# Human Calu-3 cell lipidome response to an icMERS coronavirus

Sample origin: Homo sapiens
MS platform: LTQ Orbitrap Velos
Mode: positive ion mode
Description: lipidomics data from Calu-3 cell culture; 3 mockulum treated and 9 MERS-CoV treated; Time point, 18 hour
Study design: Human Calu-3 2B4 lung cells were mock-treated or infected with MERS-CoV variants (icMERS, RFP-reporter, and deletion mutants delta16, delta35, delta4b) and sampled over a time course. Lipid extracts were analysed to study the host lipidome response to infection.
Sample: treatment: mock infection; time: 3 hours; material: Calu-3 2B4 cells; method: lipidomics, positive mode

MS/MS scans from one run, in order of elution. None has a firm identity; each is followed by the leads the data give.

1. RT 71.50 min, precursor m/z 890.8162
563.619   7
577.640   44
589.715   7
591.633   100
603.632   30
605.659   8 C42H85O+
617.673   33
631.706   2
873.912   21
Annotation: Composition C56H108NO6+; not identified further. Likely class: Glycerolipids. A better scan would help confirm this.

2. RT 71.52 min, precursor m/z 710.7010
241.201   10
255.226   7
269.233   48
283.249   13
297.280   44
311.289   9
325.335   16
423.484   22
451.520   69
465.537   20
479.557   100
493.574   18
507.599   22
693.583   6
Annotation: Best ion formula, uncertain: C45H92NO4+. A better scan would help confirm this.

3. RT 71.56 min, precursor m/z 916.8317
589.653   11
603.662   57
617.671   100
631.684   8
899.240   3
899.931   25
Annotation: Best ion formula, uncertain: C58H110NO6+.
